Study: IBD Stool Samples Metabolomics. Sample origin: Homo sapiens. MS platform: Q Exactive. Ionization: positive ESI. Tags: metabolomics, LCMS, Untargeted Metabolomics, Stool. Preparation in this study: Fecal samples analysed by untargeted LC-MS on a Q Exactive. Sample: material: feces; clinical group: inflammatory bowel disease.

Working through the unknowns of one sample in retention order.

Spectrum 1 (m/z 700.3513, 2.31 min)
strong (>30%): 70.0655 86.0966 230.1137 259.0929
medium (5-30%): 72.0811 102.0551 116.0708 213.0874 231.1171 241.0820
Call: [M+H]+ of C30H49N7O12; a weak lead is CCC(C)C(NC(=O)C(CCC(=O)O)NC(=O)C(N)CCC(=O)O)C(=O)NC(C(=O)N1CCCC1C(=O)NC(CC(N)=O)C(=O)O)C(C)C or something close to it. Class: Carboxylic acids and derivatives. Confidence 0.51.
Chance of each structure for C30H49N7O12 [M+H]+: CCC(C)C(NC(=O)C(CCC(=O)O)NC(=O)C(N)CCC(=O)O)C(=O)NC(C(=O)N1CCCC1C(=O)NC(CC(N)=O)C(=O)O)C(C)C 51%; not listed 49%
Peaks: 70.0655 = C4H8N+; 72.0811 = C4H10N+; 86.0966 = C5H12N+; 102.0551 = C4H8NO2+; 116.0708 = C5H10NO2+; 213.0874 = C9H13N2O4+; 230.1137 = C9H16N3O4+; 241.0820 = C10H13N2O5+; 259.0929 = C10H15N2O6+

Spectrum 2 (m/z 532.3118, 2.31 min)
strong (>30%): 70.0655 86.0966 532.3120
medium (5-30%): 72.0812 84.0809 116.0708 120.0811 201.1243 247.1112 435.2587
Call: Best ion formula, uncertain: C25H43N5NaO6+. Confidence 0.76.
Peaks: 70.0655 = C4H8N+; 72.0812 = C4H10N+; 84.0809 = C5H10N+; 86.0966 = C5H12N+; 116.0708 = C5H10NO2+; 120.0811 = C8H10N+; 201.1243 = C9H17N2O3+; 247.1112 = C16H13N3+•; 435.2587 = C20H36N4NaO5+; 532.3120 = C25H43N5NaO6+ (precursor)

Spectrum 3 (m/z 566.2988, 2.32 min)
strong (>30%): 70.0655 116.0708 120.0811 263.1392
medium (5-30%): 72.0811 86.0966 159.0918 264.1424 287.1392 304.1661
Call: Best ion formula, uncertain: C30H40N5O6+. Confidence 0.56.
Chance of each structure for C30H39N5O6 [M+H]+: CC(C)C(N)C(=O)NCC(=O)NC(Cc1ccccc1)C(=O)NC(Cc1ccccc1)C(=O)N1CCCC1C(=O)O (in silico) 11%; not listed 89%
Peaks: 70.0655 = C4H8N+; 72.0811 = C4H10N+; 86.0966 = C5H12N+; 116.0708 = C5H10NO2+; 120.0811 = C8H10N+; 159.0918 = C10H11N2+; 263.1392 = C14H19N2O3+; 287.1392 = C16H19N2O3+; 304.1661 = C16H22N3O3+

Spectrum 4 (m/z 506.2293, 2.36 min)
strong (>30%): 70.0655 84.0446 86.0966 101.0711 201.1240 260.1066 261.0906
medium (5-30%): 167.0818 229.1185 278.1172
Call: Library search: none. Tentative formulas, best first: C28H32N3O6+, score 0.46. By mass alone: 167.0818 C8H11N2O2+, 101.0711 C4H9N2O+, 86.0966 C5H12N+, 84.0446 C4H6NO+, 70.0655 C4H8N+. Possible markers: 86.0966 (leucine or isoleucine immonium), 84.0446 (glutamate or glutamine fragment), 70.0655 (proline immonium).

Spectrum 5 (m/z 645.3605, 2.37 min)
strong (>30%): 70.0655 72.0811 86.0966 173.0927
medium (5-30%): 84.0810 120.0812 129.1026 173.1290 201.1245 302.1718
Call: C30H50N6NaO8+; most likely C30H50N6O8 as [M+Na]+. No structure assigned. Class: Polypeptides. This ion alone may not settle the call. Confidence 0.88.
Peaks: 70.0655 = C4H8N+; 72.0811 = C4H10N+; 84.0810 = C5H10N+; 86.0966 = C5H12N+; 120.0812 = C8H10N+; 129.1026 = C6H13N2O+; 173.0927 = C7H13N2O3+; 173.1290 = C8H17N2O2+; 302.1718 = C13H24N3O5+

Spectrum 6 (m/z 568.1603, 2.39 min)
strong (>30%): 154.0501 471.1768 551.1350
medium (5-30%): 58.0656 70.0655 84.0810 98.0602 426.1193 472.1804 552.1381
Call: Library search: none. Tentative formulas, best first: C24H30N3O11S+, score 0.53. Assuming C24H30N3O11S+: fragment formulas: 551.1350 C24H27N2O11S+, 471.1768 C24H27N2O8+, 154.0501 C7H8NO3+, 98.0602 C5H8NO+, 84.0810 C5H10N+, 70.0655 C4H8N+, 58.0656 C3H8N+. Losses from the precursor: NH3 to 551.1350.

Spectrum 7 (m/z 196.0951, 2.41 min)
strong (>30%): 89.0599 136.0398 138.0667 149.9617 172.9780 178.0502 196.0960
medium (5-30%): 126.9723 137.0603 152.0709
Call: Best ion formula, uncertain: C8H15NNaO3+. This ion alone may not settle the call.

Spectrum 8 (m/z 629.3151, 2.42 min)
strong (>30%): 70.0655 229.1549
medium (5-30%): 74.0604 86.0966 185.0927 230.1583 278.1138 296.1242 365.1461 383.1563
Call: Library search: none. No formula scored well. By mass alone: 86.0966 C5H12N+, 74.0604 C3H8NO+, 70.0655 C4H8N+. Possible markers: 70.0655 (proline immonium).

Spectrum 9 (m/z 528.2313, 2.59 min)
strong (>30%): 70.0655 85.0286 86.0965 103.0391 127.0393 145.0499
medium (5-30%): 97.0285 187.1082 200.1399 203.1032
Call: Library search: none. No formula scored well. By mass alone: 145.0499 C6H9O4+, 127.0393 C6H7O3+, 103.0391 C4H7O3+, 97.0285 C5H5O2+, 86.0965 C5H12N+, 85.0286 C4H5O2+, 70.0655 C4H8N+. Possible markers: 86.0965 (leucine or isoleucine immonium), 70.0655 (proline immonium).

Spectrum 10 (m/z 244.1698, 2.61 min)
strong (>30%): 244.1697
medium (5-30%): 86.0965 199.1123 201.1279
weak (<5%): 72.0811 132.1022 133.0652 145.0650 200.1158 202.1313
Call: C16H22NO+; most likely C16H21NO as [M+H]+. No structure assigned. This scan alone may not settle the call. Confidence 0.93.
Chance of each structure for C16H21NO [M+H]+: 3-Hydroxymorphinan, Oc1ccc2c(c1)C13CCCCC1C(C2)NCC3 13%; O=C1CC=CC2=C1CC1NCCC23CCCCC13 7%; Oc1ccc2c(c1)C13CCCCC1(CCN3)CC2 4%; Oc1ccc2c(c1)C13CCCCC1C(CCN3)C2 3%; not listed 73%
Peaks: 72.0811 = C4H10N+; 86.0965 = C5H12N+; 133.0652 = C9H9O+; 145.0650 = C10H9O+; 199.1123 = C14H15O+; 201.1279 = C14H17O+; 244.1697 = C16H22NO+ (precursor)

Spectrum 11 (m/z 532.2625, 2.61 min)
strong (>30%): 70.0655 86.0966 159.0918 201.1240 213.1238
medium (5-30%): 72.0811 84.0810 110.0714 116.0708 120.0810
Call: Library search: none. Tentative formulas, best first: C22H38N5O10+, score 0.10. By mass alone: 159.0918 C10H11N2+, 120.0810 C8H10N+, 116.0708 C5H10NO2+, 110.0714 C5H8N3+, 86.0966 C5H12N+, 84.0810 C5H10N+, 72.0811 C4H10N+, 70.0655 C4H8N+. Possible markers: 159.0918 (tryptophan immonium), 110.0714 (histidine immonium), 86.0966 (leucine or isoleucine immonium).

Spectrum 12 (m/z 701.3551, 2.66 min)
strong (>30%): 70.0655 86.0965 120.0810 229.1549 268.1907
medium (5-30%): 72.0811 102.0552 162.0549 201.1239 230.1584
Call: Best ion formula, uncertain: C30H50N7O12+. The selected precursor is its M+1 isotope peak. Confidence 0.82.

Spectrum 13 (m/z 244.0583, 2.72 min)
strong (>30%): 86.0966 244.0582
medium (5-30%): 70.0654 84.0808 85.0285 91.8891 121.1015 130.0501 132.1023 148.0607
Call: Ion formula C11H11NNaO4+; adduct and structure open. This ion alone may not settle the call.

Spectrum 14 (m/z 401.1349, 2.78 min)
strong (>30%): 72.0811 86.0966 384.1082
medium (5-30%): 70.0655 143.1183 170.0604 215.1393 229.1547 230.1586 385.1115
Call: Best ion formula, uncertain: C20H21N2O7+. Confidence 0.52.
Peaks: 70.0655 = C4H8N+; 72.0811 = C4H10N+; 86.0966 = C5H12N+; 170.0604 = C11H8NO+; 384.1082 = C20H18NO7+

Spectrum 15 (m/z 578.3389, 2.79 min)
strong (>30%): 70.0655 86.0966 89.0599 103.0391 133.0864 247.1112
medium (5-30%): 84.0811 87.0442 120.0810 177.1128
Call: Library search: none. No formula scored well. By mass alone: 133.0864 C6H13O3+, 120.0810 C8H10N+, 103.0391 C4H7O3+, 89.0599 C4H9O2+, 87.0442 C4H7O2+, 86.0966 C5H12N+, 84.0811 C5H10N+, 70.0655 C4H8N+. Possible markers: 133.0864 (polyethylene glycol unit), 120.0810 (phenylalanine immonium), 89.0599 (polyethylene glycol unit).
